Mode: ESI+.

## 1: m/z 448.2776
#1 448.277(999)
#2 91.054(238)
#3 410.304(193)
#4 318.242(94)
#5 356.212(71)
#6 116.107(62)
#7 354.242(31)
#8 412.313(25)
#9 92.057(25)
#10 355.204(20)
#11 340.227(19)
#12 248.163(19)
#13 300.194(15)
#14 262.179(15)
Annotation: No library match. No confident formula. Small ions: 116.107 C6H14NO+, 91.054 C7H7+. Retention 4.9 min.

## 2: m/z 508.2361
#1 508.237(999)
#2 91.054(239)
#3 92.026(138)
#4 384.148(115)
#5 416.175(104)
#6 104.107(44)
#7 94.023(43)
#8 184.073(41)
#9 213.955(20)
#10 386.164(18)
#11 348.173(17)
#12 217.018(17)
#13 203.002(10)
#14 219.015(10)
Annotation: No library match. Formula candidates: C26H40NO5P2+, score 0.13. Small ions: 104.107 C5H14NO+, 91.054 C7H7+. Retention 5.0 min.

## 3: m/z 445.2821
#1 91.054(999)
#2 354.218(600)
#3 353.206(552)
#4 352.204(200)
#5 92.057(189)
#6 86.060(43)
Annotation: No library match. Formula candidates: C22H42N2O5P+, score 0.12. Small ions: 91.054 C7H7+. Retention 5.1 min.

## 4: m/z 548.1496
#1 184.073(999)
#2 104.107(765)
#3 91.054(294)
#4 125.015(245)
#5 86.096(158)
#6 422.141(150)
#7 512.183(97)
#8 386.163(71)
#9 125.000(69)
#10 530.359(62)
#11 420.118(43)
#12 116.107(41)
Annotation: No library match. No confident formula. Small ions: 104.107 C5H14NO+, 91.054 C7H7+, 86.096 C5H12N+. Retention 5.3 min.

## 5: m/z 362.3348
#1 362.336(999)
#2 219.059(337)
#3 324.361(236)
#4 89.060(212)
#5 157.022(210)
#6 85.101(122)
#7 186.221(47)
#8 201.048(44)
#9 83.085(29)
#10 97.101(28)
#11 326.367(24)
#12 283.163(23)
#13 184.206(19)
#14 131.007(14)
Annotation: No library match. No confident formula. Small ions: 97.101 C7H13+, 89.060 C4H9O2+, 85.101 C6H13+, 83.085 C6H11+. Retention 5.9 min.

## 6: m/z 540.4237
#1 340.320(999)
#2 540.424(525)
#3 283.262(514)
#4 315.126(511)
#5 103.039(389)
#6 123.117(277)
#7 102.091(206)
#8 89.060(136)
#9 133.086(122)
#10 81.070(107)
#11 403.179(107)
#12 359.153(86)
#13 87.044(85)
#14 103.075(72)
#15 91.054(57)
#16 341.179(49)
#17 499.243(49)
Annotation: Best ion formula, uncertain: C31H58NO6+. Retention 6.0 min.
Peak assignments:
  81.070 C6H9+
  87.044 C4H7O2+
  91.054 C7H7+
  102.091 C5H12NO+
  103.039 C4H7O3+
  103.075 C5H11O2+
  123.117 C9H15+
  283.262 C18H35O2+
  340.320 C21H42NO2+
  540.424 C31H58NO6+ precursor

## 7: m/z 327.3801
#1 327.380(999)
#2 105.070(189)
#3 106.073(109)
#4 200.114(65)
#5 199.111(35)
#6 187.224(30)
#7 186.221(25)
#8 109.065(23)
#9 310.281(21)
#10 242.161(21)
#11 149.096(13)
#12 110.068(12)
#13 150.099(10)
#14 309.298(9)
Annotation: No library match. No confident formula. Small ions: 109.065 C7H9O+, 105.070 C8H9+. Retention 6.1 min.

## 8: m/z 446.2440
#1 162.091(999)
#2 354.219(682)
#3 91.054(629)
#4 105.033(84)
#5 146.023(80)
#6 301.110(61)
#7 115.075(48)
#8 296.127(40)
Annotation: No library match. Formula candidates: C25H37NO4P+, score 0.82. Top candidate: [M+H]+ of C25H36NO4P. Under C25H37NO4P+: main product ions: 354.219 C19H33NO3P+, 162.091 C10H12NO+, 105.033 C7H5O+, 91.054 C7H7+. Retention 6.3 min.

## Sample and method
Species: Homo sapiens
Acquired on: Q Exactive
Material: tooth powder
Method: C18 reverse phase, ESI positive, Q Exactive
Extract: methanol-water (1:1)
Clinical group: no disease reported
Dataset: phase2 1000 teeth
